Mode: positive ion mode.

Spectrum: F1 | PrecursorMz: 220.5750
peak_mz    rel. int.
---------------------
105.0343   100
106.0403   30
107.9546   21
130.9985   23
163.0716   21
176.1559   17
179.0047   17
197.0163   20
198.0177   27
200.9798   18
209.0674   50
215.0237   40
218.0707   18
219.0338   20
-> Not annotated. RT = 357 s

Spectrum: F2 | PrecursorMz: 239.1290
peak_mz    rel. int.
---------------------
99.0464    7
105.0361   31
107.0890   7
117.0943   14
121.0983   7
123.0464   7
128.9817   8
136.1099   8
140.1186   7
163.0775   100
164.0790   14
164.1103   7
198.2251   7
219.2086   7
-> Best ion formula, uncertain: C13H19O4+. This scan alone may not settle the call. Much of the strong signal is not assigned to this ion. RT = 441 s

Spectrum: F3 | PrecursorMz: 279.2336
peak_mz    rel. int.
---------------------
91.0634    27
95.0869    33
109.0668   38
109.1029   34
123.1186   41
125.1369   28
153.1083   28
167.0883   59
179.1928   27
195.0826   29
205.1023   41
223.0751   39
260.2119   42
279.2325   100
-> Best ion formula, uncertain: C18H31O2+. This scan alone may not settle the call. Much of the strong signal is not assigned to this ion. RT = 352 s

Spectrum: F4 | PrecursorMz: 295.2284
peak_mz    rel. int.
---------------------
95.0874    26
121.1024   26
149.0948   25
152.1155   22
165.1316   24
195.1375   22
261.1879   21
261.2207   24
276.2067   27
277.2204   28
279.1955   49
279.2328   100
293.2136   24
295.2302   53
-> Unknown. RT = 292 s

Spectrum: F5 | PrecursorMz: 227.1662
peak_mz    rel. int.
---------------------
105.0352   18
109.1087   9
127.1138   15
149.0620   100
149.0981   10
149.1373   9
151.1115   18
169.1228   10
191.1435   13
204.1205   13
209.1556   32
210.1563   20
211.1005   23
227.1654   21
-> Losses from the precursor: H2O to 209.1556, 2 H2O to 191.1435. RT = 295 s

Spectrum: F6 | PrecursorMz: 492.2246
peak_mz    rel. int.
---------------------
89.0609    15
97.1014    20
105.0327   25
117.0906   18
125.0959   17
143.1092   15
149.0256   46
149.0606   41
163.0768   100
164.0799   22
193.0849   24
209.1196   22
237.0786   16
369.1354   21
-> Best ion formula, uncertain: C25H34NO9+. This ion alone may not settle the call. RT = 310 s

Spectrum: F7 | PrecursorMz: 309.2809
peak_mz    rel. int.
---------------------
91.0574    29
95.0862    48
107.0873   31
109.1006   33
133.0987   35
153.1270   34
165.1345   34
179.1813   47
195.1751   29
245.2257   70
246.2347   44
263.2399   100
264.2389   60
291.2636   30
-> Composition C20H37O2+; not identified further. This scan alone may not settle the call. Much of the strong signal is not assigned to this ion. RT = 442 s

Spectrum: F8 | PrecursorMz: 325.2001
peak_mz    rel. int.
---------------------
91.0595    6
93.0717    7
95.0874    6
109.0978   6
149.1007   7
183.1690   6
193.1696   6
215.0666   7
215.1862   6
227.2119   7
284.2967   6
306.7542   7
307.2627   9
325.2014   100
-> Best ion formula, uncertain: C18H29O5+. This spectrum alone may not be enough to confirm it. RT = 426 s

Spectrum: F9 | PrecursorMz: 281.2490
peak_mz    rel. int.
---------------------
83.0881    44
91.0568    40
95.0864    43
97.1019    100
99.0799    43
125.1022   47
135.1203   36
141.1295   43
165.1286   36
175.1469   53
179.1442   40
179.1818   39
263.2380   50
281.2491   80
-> Losses from the precursor: H2O to 263.2380. RT = 331 s

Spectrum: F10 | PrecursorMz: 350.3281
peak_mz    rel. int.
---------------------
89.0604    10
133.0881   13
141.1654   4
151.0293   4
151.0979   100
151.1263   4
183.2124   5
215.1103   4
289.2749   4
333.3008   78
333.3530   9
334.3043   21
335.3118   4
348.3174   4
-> Best ion formula, uncertain: C19H44NO4+. This scan alone may not settle the call. RT = 418 s

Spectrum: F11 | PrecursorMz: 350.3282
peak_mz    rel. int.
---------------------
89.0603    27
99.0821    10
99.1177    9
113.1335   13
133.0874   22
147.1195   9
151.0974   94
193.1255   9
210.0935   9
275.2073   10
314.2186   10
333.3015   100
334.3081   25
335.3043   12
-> Best ion formula, uncertain: C19H44NO4+. This scan alone may not settle the call. RT = 421 s

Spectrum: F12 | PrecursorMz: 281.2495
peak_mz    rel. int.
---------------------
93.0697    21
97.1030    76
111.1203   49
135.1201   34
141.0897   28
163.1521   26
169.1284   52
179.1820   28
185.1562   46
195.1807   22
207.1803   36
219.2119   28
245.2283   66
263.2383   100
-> Best ion formula, uncertain: C18H33O2+. Much of the strong signal is not assigned to this ion. RT = 441 s

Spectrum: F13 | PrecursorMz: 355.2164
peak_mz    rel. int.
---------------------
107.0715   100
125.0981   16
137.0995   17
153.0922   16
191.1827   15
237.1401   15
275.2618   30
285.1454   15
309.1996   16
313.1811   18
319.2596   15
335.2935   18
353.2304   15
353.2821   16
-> Best ion formula, uncertain: C16H35O6S+. This scan alone may not settle the call. Much of the strong signal is not assigned to this ion. RT = 360 s

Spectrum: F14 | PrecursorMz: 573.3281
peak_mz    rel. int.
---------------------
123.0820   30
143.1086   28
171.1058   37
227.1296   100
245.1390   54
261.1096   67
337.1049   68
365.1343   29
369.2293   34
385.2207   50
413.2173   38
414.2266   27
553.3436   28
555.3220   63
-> No confident match or formula. RT = 304 s

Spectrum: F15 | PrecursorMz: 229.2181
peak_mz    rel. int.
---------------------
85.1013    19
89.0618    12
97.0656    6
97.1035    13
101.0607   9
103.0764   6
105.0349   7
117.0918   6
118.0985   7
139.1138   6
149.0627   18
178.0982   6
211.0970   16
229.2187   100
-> Fragments with one fitting formula: 85.1013 C6H13+. RT = 423 s

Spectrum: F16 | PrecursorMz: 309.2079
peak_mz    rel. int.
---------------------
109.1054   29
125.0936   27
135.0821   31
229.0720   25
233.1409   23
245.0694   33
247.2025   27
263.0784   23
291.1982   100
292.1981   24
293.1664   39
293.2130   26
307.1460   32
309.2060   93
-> Best ion formula, uncertain: C18H29O4+. This scan alone may not settle the call. Much of the strong signal is not assigned to this ion. RT = 310 s

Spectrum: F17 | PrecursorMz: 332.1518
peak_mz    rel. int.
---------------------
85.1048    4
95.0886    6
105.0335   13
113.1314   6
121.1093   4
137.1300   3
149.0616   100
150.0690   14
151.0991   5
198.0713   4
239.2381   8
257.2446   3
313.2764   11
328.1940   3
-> Best ion formula, uncertain: C18H22NO5+. This scan alone may not settle the call. Much of the strong signal is not assigned to this ion. RT = 438 s

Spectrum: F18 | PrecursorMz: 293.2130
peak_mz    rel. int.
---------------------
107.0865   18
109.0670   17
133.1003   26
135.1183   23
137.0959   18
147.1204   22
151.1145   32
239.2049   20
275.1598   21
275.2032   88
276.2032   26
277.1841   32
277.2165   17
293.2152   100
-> No annotation. RT = 294 s

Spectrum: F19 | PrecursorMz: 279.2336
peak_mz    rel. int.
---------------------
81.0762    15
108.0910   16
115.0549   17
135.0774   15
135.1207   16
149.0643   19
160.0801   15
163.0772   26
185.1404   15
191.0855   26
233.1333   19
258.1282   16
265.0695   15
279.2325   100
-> Best ion formula, uncertain: C18H31O2+. This scan alone may not settle the call. Much of the strong signal is not assigned to this ion. RT = 304 s

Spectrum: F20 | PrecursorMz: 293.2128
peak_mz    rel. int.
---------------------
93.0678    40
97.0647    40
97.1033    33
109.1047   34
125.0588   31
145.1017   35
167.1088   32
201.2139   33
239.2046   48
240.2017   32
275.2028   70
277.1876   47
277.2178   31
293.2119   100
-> Best ion formula, uncertain: C18H29O3+. This scan alone may not settle the call. Much of the strong signal is not assigned to this ion. RT = 295 s

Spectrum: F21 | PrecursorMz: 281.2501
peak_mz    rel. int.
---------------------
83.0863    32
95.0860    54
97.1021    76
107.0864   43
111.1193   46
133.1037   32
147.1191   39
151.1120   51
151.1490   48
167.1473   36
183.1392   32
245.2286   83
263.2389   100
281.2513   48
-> Losses from the precursor: H2O to 263.2389, 2 H2O to 245.2286. RT = 367 s

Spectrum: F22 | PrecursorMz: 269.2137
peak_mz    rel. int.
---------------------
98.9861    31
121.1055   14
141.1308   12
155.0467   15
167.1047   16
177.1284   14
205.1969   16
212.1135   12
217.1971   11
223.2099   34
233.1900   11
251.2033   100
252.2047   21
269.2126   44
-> Losses from the precursor: CH2O2 + H2O to 205.1969. RT = 348 s

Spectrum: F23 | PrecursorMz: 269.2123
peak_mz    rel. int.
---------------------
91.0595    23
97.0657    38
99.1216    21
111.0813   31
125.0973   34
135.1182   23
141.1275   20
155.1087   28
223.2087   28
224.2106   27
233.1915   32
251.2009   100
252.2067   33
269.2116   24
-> Losses from the precursor: H2O to 251.2009. Fragments with one fitting formula: 141.1275 C9H17O+. RT = 345 s

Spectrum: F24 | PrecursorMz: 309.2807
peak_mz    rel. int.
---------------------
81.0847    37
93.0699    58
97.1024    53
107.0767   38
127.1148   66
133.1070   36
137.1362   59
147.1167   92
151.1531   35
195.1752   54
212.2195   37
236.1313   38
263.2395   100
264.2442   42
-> Best ion formula, uncertain: C20H37O2+. This scan alone may not settle the call. Much of the strong signal is not assigned to this ion. RT = 438 s

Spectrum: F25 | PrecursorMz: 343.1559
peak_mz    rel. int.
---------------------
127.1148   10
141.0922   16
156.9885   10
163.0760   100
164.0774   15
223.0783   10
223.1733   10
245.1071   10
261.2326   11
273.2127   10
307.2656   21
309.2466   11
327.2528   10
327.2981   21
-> Composition C20H23O5+; not identified further. This scan alone may not settle the call. Much of the strong signal is not assigned to this ion. RT = 352 s

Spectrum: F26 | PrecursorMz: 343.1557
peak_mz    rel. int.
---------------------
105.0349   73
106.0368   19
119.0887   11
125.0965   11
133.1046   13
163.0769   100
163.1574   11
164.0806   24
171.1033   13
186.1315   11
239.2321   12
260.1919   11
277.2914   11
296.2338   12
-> Best ion formula, uncertain: C20H23O5+. RT = 433 s

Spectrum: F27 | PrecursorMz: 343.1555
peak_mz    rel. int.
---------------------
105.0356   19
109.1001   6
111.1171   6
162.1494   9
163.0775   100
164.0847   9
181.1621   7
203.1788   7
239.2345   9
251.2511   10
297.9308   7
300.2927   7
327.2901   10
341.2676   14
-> Best ion formula, uncertain: C20H23O5+. Much of the strong signal is not assigned to this ion. RT = 436 s

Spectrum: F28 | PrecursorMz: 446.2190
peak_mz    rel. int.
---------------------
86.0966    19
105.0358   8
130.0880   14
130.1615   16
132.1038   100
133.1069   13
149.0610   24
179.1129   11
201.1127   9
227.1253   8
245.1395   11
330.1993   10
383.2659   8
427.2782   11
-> Best ion formula, uncertain: C24H32NO7+. This scan alone may not settle the call. Much of the strong signal is not assigned to this ion. RT = 329 s

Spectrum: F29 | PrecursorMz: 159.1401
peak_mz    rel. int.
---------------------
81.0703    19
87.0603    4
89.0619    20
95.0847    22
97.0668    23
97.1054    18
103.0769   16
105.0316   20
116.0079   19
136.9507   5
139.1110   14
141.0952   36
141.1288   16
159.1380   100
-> Losses from the precursor: H2O to 141.1288, C4H8 to 103.0769. RT = 306 s

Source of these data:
Sample origin: Homo sapiens
MS platform: maXis
Preparation in this study: Swab samples analyzed by LC-MS on a C18 column in positive mode, maXis instrument.
Method: C18 column, positive mode, maXis
Material: skin swab, chest
Dataset: Surferbiome London
Repository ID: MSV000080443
